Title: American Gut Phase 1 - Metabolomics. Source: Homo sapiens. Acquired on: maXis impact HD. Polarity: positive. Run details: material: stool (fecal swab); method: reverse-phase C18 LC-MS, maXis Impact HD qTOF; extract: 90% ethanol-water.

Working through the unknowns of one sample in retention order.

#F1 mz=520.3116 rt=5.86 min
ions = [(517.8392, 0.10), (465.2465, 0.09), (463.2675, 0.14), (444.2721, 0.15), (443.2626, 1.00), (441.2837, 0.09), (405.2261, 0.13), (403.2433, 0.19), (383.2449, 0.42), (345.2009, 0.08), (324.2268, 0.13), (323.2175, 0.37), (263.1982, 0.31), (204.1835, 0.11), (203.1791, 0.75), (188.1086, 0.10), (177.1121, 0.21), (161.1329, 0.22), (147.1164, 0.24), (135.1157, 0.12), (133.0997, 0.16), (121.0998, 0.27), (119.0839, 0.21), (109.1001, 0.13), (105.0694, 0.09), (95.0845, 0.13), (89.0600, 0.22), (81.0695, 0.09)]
The ion is C25H46NO10+. A better scan would help confirm this.
Fragment ions: 444.2721 = C23H40O8+•; 443.2626 = C23H39O8+; 441.2837 = C24H41O7+; 405.2261 = C23H33O6+; 383.2449 = C24H33NO3+•; 324.2268 = C19H32O4+•; 263.1982 = C17H27O2+; 203.1791 = C15H23+; 161.1329 = C12H17+; 147.1164 = C11H15+; 135.1157 = C10H15+; 133.0997 = C10H13+; 121.0998 = C9H13+; 109.1001 = C8H13+; 105.0694 = C8H9+; 95.0845 = C7H11+; 89.0600 = C4H9O2+; 81.0695 = C6H9+

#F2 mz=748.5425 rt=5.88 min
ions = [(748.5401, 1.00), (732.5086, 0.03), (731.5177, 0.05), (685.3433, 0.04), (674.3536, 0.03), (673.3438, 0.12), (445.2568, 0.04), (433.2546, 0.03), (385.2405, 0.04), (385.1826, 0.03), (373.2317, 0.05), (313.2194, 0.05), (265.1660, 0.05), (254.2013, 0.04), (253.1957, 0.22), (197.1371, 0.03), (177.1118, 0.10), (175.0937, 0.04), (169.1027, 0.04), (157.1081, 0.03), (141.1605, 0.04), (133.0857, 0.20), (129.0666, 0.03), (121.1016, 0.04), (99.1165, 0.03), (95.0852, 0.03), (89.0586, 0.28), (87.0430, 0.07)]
Ion C36H78NO14+, likely [M+NH4]+ of C36H74O14; structure open.
Candidates for C36H74O14 [M+NH4]+, with the chance of each: CCCCCCCCCCOCCOCCOCCOCCOCCOCCOCCOCCOCCOCCOCCOCCOCCO, p=0.52; none of these, p=0.48
Fragment ions: 748.5401 = C36H78NO14+ precursor; 732.5086 = C35H74NO14+; 385.2405 = C17H37O9+; 385.1826 = C19H29O8+; 265.1660 = C15H23NO3+•; 253.1957 = C19H25+; 133.0857 = C6H13O3+; 121.1016 = C9H13+; 99.1165 = C7H15+; 95.0852 = C7H11+; 89.0586 = C4H9O2+; 87.0430 = C4H7O2+

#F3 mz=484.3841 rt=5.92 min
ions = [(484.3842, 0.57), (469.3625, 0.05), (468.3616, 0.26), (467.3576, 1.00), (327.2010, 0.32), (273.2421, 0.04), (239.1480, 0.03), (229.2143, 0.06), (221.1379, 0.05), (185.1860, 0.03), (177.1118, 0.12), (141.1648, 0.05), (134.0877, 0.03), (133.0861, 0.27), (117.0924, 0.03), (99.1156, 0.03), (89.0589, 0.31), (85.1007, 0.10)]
Tentatively CCCCCCCCCCOCCOCCOCCOCCOCCOCCOCCO or a related isomer (C24H50O8, [M+NH4]+). Class: Organooxygen compounds.
Candidates for C24H50O8 [M+NH4]+, with the chance of each: CCCCCCCCCCOCCOCCOCCOCCOCCOCCOCCO, p=0.59; CC(C)CCCCCCCOCCOCCOCCOCCOCCOCCOCCO, p=0.06; none of these, p=0.35
Fragment ions: 484.3842 = C24H54NO8+ precursor; 467.3576 = C24H51O8+; 327.2010 = C14H31O8+; 229.2143 = C14H29O2+; 221.1379 = C10H21O5+; 133.0861 = C6H13O3+; 89.0589 = C4H9O2+; 85.1007 = C6H13+

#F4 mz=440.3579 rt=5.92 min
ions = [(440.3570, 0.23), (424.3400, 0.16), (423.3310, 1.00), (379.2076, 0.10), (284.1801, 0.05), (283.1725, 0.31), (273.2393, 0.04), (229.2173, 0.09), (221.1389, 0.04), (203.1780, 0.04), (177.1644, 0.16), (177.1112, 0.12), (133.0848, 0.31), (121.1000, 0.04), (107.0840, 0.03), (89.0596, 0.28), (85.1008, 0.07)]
Tentatively CCCCCCCCCCOCCOCCOCCOCCOCCOCCO or a related isomer (C22H46O7, [M+NH4]+). Class: Organooxygen compounds.
Candidates for C22H46O7 [M+NH4]+, with the chance of each: CCCCCCCCCCOCCOCCOCCOCCOCCOCCO, p=0.62; CC(C)CCCCCCCOCCOCCOCCOCCOCCOCCO, p=0.05; CCCCCC(CCC)COCCOCCOCCOCCOCCOCCO, p=0.03; none of these, p=0.30
Fragment ions: 440.3570 = C22H50NO7+ precursor; 423.3310 = C22H47O7+; 283.1725 = C12H27O7+; 133.0848 = C6H13O3+; 89.0596 = C4H9O2+; 85.1008 = C6H13+

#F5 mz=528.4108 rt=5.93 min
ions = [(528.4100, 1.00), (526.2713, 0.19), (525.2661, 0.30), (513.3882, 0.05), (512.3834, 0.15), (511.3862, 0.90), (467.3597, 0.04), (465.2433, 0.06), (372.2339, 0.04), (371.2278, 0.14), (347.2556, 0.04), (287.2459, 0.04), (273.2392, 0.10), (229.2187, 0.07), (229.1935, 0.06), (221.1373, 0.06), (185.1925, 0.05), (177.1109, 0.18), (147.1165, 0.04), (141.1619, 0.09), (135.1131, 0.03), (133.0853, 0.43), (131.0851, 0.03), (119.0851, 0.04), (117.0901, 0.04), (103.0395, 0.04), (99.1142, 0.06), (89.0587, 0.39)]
Ion C26H58NO9+, likely [M+NH4]+ of C26H54O9; structure open.

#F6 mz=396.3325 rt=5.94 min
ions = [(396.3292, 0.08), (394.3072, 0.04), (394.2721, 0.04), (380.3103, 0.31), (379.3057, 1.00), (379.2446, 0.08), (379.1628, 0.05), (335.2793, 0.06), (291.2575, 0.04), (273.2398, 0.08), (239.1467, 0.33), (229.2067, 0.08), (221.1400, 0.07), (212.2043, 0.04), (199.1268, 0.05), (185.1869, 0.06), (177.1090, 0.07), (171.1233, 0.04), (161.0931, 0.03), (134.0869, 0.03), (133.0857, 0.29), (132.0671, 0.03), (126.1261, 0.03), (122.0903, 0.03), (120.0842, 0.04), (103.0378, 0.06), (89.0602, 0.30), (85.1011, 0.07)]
Tentatively 2-[2-[2-[2-(2-decoxyethoxy)ethoxy]ethoxy]ethoxy]ethanol, CCCCCCCCCCOCCOCCOCCOCCOCCO or a related isomer (C20H42O6, [M+NH4]+). A better scan would help confirm this.
Candidates for C20H42O6 [M+NH4]+, with the chance of each: 2-[2-[2-[2-(2-decoxyethoxy)ethoxy]ethoxy]ethoxy]ethanol, CCCCCCCCCCOCCOCCOCCOCCOCCO, p=0.51; CCCCC(C)CCCCOCCOCCOCCOCCOCCO, p=0.06; CCCCCC(CCC)COCCOCCOCCOCCOCCO, p=0.04; none of these, p=0.39
Fragment ions: 396.3292 = C20H46NO6+ precursor; 379.3057 = C20H43O6+; 335.2793 = C18H39O5+; 239.1467 = C10H23O6+; 133.0857 = C6H13O3+; 103.0378 = C4H7O3+; 89.0602 = C4H9O2+; 85.1011 = C6H13+

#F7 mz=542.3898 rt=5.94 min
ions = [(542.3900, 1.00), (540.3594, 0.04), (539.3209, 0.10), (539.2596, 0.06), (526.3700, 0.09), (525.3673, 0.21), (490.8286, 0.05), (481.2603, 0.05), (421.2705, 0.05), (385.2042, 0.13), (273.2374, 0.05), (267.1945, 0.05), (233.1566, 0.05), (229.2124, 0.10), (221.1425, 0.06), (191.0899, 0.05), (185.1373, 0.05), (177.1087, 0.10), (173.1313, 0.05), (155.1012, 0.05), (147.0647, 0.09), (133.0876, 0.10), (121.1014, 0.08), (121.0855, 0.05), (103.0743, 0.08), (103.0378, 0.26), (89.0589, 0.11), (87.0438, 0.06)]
The ion is C26H56NO10+. A better scan would help confirm this.

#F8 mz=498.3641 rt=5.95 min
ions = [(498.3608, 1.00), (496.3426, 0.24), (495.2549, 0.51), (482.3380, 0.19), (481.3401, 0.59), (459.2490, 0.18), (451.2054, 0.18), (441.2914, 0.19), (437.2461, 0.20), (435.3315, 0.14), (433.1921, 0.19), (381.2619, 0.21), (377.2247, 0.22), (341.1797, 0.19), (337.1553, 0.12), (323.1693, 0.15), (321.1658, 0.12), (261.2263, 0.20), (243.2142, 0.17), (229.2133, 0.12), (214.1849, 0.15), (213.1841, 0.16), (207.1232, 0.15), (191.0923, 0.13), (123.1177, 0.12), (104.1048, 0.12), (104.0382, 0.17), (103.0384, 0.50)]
The ion is C24H52NO9+. A better scan would help confirm this.

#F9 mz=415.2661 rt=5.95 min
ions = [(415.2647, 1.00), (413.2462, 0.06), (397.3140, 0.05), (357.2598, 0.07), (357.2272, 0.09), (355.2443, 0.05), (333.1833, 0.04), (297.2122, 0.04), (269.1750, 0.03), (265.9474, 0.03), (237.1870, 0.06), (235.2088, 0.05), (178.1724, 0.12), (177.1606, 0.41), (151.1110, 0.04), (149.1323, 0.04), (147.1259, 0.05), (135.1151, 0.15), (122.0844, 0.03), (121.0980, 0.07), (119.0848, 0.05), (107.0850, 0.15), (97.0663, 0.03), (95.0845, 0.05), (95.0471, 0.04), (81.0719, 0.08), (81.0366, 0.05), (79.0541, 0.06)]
Precursor loses C2H4O2 to 355.2443. Fragments with one fitting formula: 149.1323 C11H17+, 119.0848 C9H11+, 107.0850 C8H11+, 95.0845 C7H11+, 79.0541 C6H7+. No confident formula. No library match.

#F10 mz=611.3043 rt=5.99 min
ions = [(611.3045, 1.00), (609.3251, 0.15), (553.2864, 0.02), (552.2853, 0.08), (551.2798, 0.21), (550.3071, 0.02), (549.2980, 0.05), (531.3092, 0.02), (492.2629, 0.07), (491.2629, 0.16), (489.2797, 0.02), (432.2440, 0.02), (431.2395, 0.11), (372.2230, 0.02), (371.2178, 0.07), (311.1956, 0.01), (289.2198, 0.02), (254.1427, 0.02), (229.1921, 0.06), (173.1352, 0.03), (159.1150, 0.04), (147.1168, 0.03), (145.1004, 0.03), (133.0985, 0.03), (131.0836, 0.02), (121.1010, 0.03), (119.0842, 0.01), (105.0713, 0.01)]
Tentative composition C29H48NaO12+. A better scan would help confirm this.
Fragment ions: 611.3045 = C29H48NaO12+ precursor; 551.2798 = C27H44NaO10+; 489.2797 = C26H42NaO7+; 431.2395 = C23H36NaO6+; 371.2178 = C21H32NaO4+; 311.1956 = C19H28NaO2+; 147.1168 = C11H15+; 145.1004 = C11H13+; 121.1010 = C9H13+; 119.0842 = C9H11+

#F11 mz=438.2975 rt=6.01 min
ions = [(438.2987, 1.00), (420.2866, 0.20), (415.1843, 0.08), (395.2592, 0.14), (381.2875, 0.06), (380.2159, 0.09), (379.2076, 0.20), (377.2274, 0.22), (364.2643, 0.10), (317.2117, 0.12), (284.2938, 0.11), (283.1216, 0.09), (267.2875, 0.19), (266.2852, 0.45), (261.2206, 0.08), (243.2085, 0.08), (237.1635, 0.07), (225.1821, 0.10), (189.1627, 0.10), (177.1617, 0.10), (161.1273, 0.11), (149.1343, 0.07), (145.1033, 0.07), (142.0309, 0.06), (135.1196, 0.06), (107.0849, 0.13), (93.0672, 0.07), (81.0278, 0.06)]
Tentative composition C21H45NO6P+.

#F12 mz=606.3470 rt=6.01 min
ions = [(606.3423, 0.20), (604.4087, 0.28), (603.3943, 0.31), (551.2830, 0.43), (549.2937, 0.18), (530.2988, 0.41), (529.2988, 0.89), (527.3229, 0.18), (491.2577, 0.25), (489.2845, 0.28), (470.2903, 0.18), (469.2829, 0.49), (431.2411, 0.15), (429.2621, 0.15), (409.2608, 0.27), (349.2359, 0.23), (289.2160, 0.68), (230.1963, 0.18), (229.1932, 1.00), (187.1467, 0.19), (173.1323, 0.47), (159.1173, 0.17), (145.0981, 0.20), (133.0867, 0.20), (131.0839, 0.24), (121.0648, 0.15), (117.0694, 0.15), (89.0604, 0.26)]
Tentative composition C29H52NO12+. A better scan would help confirm this.
Fragment ions: 606.3423 = C29H52NO12+ precursor; 529.2988 = C27H45O10+; 527.3229 = C28H47O9+; 489.2845 = C28H41O7+; 470.2903 = C28H40NO5+; 469.2829 = C28H39NO5+•; 429.2621 = C26H37O5+; 409.2608 = C26H35NO3+•; 349.2359 = C21H33O4+; 289.2160 = C19H29O2+; 229.1932 = C17H25+; 187.1467 = C14H19+; 173.1323 = C13H17+; 159.1173 = C12H15+; 121.0648 = C8H9O+; 117.0694 = C9H9+; 89.0604 = C4H9O2+

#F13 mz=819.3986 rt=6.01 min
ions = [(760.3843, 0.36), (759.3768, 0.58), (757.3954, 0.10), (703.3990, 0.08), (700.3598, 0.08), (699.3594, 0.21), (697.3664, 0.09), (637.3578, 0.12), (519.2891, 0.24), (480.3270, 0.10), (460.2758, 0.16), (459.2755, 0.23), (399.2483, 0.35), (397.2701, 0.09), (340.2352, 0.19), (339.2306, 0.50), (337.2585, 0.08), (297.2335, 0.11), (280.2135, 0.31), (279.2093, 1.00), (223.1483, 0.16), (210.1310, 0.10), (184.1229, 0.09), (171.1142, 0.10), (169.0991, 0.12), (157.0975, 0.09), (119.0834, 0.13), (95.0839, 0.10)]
Tentative composition C39H63O18+. A better scan would help confirm this.
Fragment ions: 760.3843 = C37H60O16+•; 759.3768 = C37H59O16+; 757.3954 = C38H61O15+; 699.3594 = C35H55O14+; 637.3578 = C34H53O11+; 397.2701 = C26H37O3+; 339.2306 = C23H31O2+; 337.2585 = C17H37O6+; 279.2093 = C21H27+; 223.1483 = C17H19+

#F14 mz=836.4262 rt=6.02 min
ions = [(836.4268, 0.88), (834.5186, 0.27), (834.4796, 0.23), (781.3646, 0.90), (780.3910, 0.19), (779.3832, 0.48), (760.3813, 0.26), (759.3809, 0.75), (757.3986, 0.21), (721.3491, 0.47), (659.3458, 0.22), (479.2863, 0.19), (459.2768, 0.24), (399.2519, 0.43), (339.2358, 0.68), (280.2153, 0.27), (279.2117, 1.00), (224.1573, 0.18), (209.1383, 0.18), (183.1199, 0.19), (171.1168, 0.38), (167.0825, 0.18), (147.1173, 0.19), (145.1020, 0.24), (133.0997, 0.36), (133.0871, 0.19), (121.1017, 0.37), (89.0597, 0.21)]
Tentative composition C39H66NO18+. A better scan would help confirm this.
Fragment ions: 836.4268 = C39H66NO18+ precursor; 759.3809 = C37H59O16+; 757.3986 = C38H61O15+; 721.3491 = C33H55NO16+•; 659.3458 = C29H55O16+; 459.2768 = C20H43O11+; 399.2519 = C25H35O4+; 339.2358 = C16H35O7+; 209.1383 = C9H21O5+; 171.1168 = C13H15+; 147.1173 = C11H15+; 121.1017 = C9H13+; 89.0597 = C4H9O2+

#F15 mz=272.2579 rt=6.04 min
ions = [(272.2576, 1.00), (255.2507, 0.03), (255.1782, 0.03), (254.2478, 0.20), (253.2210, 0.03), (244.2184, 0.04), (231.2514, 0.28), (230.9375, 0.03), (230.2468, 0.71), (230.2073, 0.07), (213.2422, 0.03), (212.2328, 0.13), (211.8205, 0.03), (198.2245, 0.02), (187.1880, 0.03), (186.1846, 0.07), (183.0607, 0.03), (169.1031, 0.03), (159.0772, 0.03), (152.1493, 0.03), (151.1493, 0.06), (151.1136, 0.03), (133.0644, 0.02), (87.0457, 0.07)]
The ion is C16H34NO2+. A better scan would help confirm this.
Fragment ions: 272.2576 = C16H34NO2+ precursor; 254.2478 = C16H32NO+; 230.2468 = C14H32NO+; 186.1846 = C11H24NO+
